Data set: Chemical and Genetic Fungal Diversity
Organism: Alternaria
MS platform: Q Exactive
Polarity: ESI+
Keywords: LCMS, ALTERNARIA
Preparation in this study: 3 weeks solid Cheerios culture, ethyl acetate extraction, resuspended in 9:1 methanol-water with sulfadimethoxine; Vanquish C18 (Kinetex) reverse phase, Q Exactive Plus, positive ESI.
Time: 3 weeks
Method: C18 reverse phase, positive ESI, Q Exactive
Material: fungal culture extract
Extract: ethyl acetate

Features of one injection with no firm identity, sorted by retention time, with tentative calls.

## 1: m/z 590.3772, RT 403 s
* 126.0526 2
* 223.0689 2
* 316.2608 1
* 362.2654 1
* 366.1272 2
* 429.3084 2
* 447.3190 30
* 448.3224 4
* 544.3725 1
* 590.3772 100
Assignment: Ion C30H53N3NaO7+, likely [M+Na]+ of C30H53N3O7; structure open.
Annotated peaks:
  126.0526 = C4H9NNaO2+
  223.0689 = C8H12N2NaO4+
  366.1272 = C14H21N3NaO7+
  429.3084 = C24H42N2NaO3+
  447.3190 = C24H44N2NaO4+
  590.3772 = C30H53N3NaO7+ precursor

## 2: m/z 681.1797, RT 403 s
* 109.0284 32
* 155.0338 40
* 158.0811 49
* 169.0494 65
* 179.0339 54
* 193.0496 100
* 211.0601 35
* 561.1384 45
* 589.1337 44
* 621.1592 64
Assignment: Ion C34H33O15+, likely [M+H]+ of C34H32O15; structure open.
Candidates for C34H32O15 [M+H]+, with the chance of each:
  COC(=O)C12Oc3c(c(O)cc(C)c3-c3ccc4c(c3O)C(=O)C3C(=O)CC(C)C(O)C3(C(=O)OC)O4)C(=O)C1C(=O)CCC2OC(C)=O 20%
  COC(=O)C12Oc3cc(C)c(-c4ccc(O)c5c4OC4(C(=O)OC)C(C(=O)CC(C)C4OC(C)=O)C5=O)c(O)c3C(=O)C1C(=O)CCC2O 11%
  other 69%
Annotated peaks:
  109.0284 = C6H5O2+
  155.0338 = C7H7O4+
  169.0494 = C8H9O4+
  179.0339 = C9H7O4+
  193.0496 = C10H9O4+
  211.0601 = C10H11O5+
  561.1384 = C30H25O11+
  589.1337 = C31H25O12+ (loss of C3H8O3)
  621.1592 = C32H29O13+ (loss of C2H4O2)

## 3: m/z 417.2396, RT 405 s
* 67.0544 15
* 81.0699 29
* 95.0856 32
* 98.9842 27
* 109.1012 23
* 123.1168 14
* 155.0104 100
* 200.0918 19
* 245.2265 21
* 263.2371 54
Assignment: Tentative composition C21H38O6P+.
Candidates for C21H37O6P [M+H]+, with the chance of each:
  CPA(18:2(9Z,12Z)/0:0), CCCCCC=CCC=CCCCCCCCC(=O)OCC1COP(=O)(O)O1 43%
  other 57%
Annotated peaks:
  67.0544 = C5H7+
  81.0699 = C6H9+
  95.0856 = C7H11+
  98.9842 = H4O4P+
  109.1012 = C8H13+
  123.1168 = C9H15+
  155.0104 = C3H8O5P+
  245.2265 = C18H29+
  263.2371 = C18H31O+

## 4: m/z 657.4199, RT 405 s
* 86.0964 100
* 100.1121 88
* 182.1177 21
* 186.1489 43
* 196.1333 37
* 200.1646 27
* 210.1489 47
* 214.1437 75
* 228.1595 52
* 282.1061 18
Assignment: By mass alone: 100.1121 C6H14N+, 86.0964 C5H12N+.

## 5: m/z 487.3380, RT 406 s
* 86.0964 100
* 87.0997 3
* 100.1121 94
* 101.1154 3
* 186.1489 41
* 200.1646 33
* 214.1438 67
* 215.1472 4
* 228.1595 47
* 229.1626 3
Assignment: Tentative composition C25H47N2O7+.
Annotated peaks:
  86.0964 = C5H12N+
  100.1121 = C6H14N+
  186.1489 = C10H20NO2+
  200.1646 = C11H22NO2+
  214.1438 = C11H20NO3+
  228.1595 = C12H22NO3+

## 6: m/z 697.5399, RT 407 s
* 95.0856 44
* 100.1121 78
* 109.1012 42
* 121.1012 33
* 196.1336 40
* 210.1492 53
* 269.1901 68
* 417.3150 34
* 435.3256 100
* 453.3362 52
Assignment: By mass alone: 121.1012 C9H13+, 109.1012 C8H13+, 100.1121 C6H14N+, 95.0856 C7H11+.

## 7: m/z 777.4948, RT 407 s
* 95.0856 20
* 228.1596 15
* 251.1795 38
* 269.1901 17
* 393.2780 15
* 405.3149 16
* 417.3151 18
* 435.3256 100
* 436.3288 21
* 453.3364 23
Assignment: By mass alone: 95.0856 C7H11+.

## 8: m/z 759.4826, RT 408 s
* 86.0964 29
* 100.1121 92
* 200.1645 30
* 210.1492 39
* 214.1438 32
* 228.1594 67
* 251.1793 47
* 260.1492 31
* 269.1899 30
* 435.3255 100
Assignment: By mass alone: 100.1121 C6H14N+, 86.0964 C5H12N+.

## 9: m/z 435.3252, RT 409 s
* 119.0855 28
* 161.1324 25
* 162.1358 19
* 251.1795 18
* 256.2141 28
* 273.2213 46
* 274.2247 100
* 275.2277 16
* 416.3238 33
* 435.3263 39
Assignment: Tentative composition C30H43O2+. Some main peaks are unassigned, so the spectrum may be mixed.

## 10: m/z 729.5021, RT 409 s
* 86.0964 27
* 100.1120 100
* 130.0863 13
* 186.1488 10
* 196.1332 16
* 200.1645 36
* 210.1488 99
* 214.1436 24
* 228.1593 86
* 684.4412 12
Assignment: By mass alone: 130.0863 C6H12NO2+, 100.1120 C6H14N+, 86.0964 C5H12N+.

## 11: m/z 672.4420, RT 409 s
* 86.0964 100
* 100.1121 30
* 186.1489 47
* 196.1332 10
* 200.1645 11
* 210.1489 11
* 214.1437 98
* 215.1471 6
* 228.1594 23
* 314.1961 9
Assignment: Ion C34H62N3O10+, likely [M+H]+ of C34H61N3O10; structure open.
Candidates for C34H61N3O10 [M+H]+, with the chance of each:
  CCC(C)C(C(=O)OC(C(=O)N(C)C(C(=O)OC(C(=O)N(C)C(C(=O)O)C(C)C)C(C)C)C(C)C)C(C)C)N(C)C(=O)C(O)C(C)C (in silico) 9%
  CC(C)CC(C(=O)OC(C(=O)N(C)C(C(=O)O)C(C)C)C(C)C)N(C)C(=O)C(OC(=O)C(C(C)C)N(C)C(=O)C(O)C(C)C)C(C)C (in silico) 6%
  other 85%
Annotated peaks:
  86.0964 = C5H12N+
  100.1121 = C6H14N+
  186.1489 = C10H20NO2+
  196.1332 = C11H18NO2+
  200.1645 = C11H22NO2+
  210.1489 = C12H20NO2+
  214.1437 = C11H20NO3+
  228.1594 = C12H22NO3+
  314.1961 = C16H28NO5+

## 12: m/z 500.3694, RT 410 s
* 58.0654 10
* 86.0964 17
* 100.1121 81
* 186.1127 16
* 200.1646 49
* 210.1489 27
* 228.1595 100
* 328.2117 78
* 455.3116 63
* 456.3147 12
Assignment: Mass differences fit C2H7N to 455.3116. By mass alone: 100.1121 C6H14N+, 86.0964 C5H12N+, 58.0654 C3H8N+. Candidate ion formulas, none certain: C26H50N3O6+ (81% of fragment height).

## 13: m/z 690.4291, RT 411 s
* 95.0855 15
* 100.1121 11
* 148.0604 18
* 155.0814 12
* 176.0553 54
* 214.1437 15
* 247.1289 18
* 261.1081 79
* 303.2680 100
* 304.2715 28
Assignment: [M+Na]+ of C35H61N3O9; a weak lead is CCC(C)C1C(=O)OC(C(C)C)C(=O)N(C)C(CC(C)C)C(=O)OC(C(C)C)C(=O)N(C)C(C(C)C)C(=O)OC(C(C)C)C(=O)N1C or something close to it. Another ion of the same compound would help confirm this.
Annotated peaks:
  95.0855 = C7H11+
  100.1121 = C6H14N+
  148.0604 = C5H10NO4+
  155.0814 = C7H11N2O2+
  176.0553 = C6H10NO5+
  214.1437 = C11H20NO3+
  247.1289 = C10H19N2O5+
  261.1081 = C10H17N2O6+
  303.2680 = C21H35O+

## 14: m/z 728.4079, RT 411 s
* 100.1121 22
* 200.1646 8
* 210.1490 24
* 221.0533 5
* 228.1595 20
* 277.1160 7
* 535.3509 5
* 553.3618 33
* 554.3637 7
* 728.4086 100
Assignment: By mass alone: 100.1121 C6H14N+.

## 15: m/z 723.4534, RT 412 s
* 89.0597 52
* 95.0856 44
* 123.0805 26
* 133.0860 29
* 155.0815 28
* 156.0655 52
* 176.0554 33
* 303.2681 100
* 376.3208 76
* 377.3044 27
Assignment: Tentative composition C35H64N4NaO10+. Another ion of the same compound would help confirm this.
Annotated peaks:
  95.0856 = C7H11+
  123.0805 = C8H11O+
  155.0815 = C7H11N2O2+
  156.0655 = C7H10NO3+
  176.0554 = C6H10NO5+
  303.2681 = C21H35O+
  376.3208 = C24H42NO2+
  377.3044 = C24H41O3+

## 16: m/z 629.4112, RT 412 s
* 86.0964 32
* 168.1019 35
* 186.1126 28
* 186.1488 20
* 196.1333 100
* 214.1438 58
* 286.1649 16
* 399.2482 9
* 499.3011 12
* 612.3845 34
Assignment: [M+NH4]+ of C31H53N3O9; a weak lead is enniatin J1, CC(C)C1OC(=O)C(C(C)C)N(C)C(=O)C(C(C)C)OC(=O)C(C(C)C)N(C)C(=O)C(C(C)C)OC(=O)C(C)N(C)C1=O or something close to it.
Candidates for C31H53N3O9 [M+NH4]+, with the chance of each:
  enniatin J1, CC(C)C1OC(=O)C(C(C)C)N(C)C(=O)C(C(C)C)OC(=O)C(C(C)C)N(C)C(=O)C(C(C)C)OC(=O)C(C)N(C)C1=O 42%
  CC1OC(=O)C(C(C)C)N(C)C(=O)C(C(C)C)OC(=O)C(C(C)C)N(C)C(=O)C(C(C)C)OC(=O)C(C(C)C)N(C)C1=O 24%
  other 34%
Annotated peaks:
  86.0964 = C5H12N+
  168.1019 = C9H14NO2+
  186.1126 = C9H16NO3+
  186.1488 = C10H20NO2+
  196.1333 = C11H18NO2+
  214.1438 = C11H20NO3+
  286.1649 = C14H24NO5+
  399.2482 = C20H35N2O6+
  499.3011 = C25H43N2O8+
  612.3845 = C31H54N3O9+ (loss of NH3)

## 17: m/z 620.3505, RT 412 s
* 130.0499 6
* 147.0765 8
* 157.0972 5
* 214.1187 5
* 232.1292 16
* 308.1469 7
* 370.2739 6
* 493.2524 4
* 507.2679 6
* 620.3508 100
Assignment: Ion C30H51N3NaO9+, likely [M+Na]+ of C30H51N3O9; structure open. Class: Peptidomimetics. Another ion of the same compound would help confirm this.
Annotated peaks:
  130.0499 = C5H8NO3+
  147.0765 = C5H11N2O3+
  157.0972 = C7H13N2O2+
  214.1187 = C9H16N3O3+
  232.1292 = C9H18N3O4+
  308.1469 = C14H23NNaO5+
  370.2739 = C24H36NO2+
  620.3508 = C30H51N3NaO9+ precursor

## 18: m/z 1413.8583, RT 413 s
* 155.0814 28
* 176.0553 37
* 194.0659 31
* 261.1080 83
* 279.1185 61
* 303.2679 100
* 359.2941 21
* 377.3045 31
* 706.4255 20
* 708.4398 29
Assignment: By mass alone: 155.0814 C7H11N2O2+.

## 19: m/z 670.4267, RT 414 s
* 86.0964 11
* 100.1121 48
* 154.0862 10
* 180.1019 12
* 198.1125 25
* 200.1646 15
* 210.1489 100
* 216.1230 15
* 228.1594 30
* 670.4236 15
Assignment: [M+H]+ of C34H59N3O10; a weak lead is CCC(C)C1C(=O)OC(C(C)C)C(=O)N(C)C(C(C)CC)C(=O)OC(C(C)C)C(=O)N(C)C(C(C)O)C(=O)OC(C(C)C)C(=O)N1C or something close to it.
Candidates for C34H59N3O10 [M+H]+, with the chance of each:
  CCC(C)C1C(=O)OC(C(C)C)C(=O)N(C)C(C(C)CC)C(=O)OC(C(C)C)C(=O)N(C)C(C(C)O)C(=O)OC(C(C)C)C(=O)N1C 32%
  other 68%
Annotated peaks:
  86.0964 = C5H12N+
  100.1121 = C6H14N+
  154.0862 = C8H12NO2+
  180.1019 = C10H14NO2+
  198.1125 = C10H16NO3+
  200.1646 = C11H22NO2+
  210.1489 = C12H20NO2+
  216.1230 = C10H18NO4+
  228.1594 = C12H22NO3+
  670.4236 = C34H60N3O10+ precursor

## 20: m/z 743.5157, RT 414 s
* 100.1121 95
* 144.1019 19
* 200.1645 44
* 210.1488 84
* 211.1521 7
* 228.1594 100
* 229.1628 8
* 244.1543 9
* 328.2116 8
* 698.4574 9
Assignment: By mass alone: 144.1019 C7H14NO2+, 100.1121 C6H14N+.

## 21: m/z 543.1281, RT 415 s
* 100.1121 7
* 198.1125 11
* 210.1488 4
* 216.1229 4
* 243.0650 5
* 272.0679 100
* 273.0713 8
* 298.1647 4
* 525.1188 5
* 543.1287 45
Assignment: The ion at 272.0679 would be the monomer if this is a proton-bound dimer. By mass alone: 100.1121 C6H14N+. Candidate ion formulas, none certain: C22H27N2O12S+ (95% of fragment height); C18H27N2O17+ (95% of fragment height).

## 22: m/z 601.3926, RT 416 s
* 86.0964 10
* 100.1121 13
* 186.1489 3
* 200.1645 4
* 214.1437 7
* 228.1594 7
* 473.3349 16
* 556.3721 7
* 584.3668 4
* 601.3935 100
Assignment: Mass differences fit NH3 to 584.3668, CH3NO to 556.3721. By mass alone: 100.1121 C6H14N+, 86.0964 C5H12N+.

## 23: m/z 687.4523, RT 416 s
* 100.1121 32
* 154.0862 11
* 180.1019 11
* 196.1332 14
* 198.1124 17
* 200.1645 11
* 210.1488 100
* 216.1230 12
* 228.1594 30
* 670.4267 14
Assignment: [M+NH4]+ of C34H59N3O10; a weak lead is CCC(C)C1C(=O)OC(C(C)C)C(=O)N(C)C(C(C)CC)C(=O)OC(C(C)C)C(=O)N(C)C(C(C)O)C(=O)OC(C(C)C)C(=O)N1C or something close to it.
Candidates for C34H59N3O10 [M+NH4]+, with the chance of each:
  CCC(C)C1C(=O)OC(C(C)C)C(=O)N(C)C(C(C)CC)C(=O)OC(C(C)C)C(=O)N(C)C(C(C)O)C(=O)OC(C(C)C)C(=O)N1C 19%
  other 81%
Annotated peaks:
  100.1121 = C6H14N+
  154.0862 = C8H12NO2+
  180.1019 = C10H14NO2+
  196.1332 = C11H18NO2+
  198.1124 = C10H16NO3+
  200.1645 = C11H22NO2+
  210.1488 = C12H20NO2+
  216.1230 = C10H18NO4+
  228.1594 = C12H22NO3+
  670.4267 = C34H60N3O10+ (loss of NH3)

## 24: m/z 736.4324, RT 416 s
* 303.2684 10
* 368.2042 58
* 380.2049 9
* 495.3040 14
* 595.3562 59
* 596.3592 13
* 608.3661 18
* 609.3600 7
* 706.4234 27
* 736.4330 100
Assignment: Mass differences fit CH2O to 706.4234.

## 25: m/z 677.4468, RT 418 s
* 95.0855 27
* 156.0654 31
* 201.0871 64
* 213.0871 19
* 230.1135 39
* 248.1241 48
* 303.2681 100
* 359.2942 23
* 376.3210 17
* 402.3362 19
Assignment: By mass alone: 156.0654 C7H10NO3+, 95.0855 C7H11+. Candidate ion formulas, none certain: C36H61N4O8+ (100% of fragment height).

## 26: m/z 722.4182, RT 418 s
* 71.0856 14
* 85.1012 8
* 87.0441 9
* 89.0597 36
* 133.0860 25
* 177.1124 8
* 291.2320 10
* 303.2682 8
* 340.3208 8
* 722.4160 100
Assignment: By mass alone: 133.0860 C6H13O3+, 89.0597 C4H9O2+, 87.0441 C4H7O2+, 85.1012 C6H13+, 71.0856 C5H11+.

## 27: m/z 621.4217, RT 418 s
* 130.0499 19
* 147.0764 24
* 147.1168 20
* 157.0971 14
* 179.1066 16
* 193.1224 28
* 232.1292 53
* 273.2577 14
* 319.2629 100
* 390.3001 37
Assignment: Ion C33H57N4O7+, likely [M+H]+ of C33H56N4O7; structure open.
Annotated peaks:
  130.0499 = C5H8NO3+
  147.0764 = C5H11N2O3+
  147.1168 = C11H15+
  157.0971 = C7H13N2O2+
  179.1066 = C11H15O2+
  193.1224 = C12H17O2+
  232.1292 = C9H18N3O4+
  273.2577 = C20H33+
  319.2629 = C21H35O2+
  390.3001 = C24H40NO3+

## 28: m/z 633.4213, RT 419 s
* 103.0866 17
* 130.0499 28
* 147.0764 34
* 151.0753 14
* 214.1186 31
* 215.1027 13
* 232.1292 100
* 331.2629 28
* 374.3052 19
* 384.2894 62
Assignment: Ion C34H57N4O7+, likely [M+H]+ of C34H56N4O7; structure open.
Annotated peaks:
  103.0866 = C4H11N2O+
  130.0499 = C5H8NO3+
  147.0764 = C5H11N2O3+
  151.0753 = C9H11O2+
  214.1186 = C9H16N3O3+
  215.1027 = C9H15N2O4+
  232.1292 = C9H18N3O4+
  331.2629 = C22H35O2+
  374.3052 = C24H40NO2+
  384.2894 = C25H38NO2+

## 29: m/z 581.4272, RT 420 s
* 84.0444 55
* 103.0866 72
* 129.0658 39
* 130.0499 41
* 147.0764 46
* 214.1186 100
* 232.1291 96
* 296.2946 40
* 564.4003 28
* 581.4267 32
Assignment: Ion C31H57N4O6+, likely [M+H]+ of C31H56N4O6; structure open. Class: Peptidomimetics.
Annotated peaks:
  84.0444 = C4H6NO+
  103.0866 = C4H11N2O+
  129.0658 = C5H9N2O2+
  130.0499 = C5H8NO3+
  147.0764 = C5H11N2O3+
  214.1186 = C9H16N3O3+
  232.1291 = C9H18N3O4+
  296.2946 = C19H38NO+
  564.4003 = C31H54N3O6+ (loss of NH3)
  581.4267 = C31H57N4O6+ precursor

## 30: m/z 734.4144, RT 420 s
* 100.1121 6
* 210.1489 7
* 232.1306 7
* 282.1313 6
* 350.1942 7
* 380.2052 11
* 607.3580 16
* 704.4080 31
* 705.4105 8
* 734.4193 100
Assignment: By mass alone: 100.1121 C6H14N+.
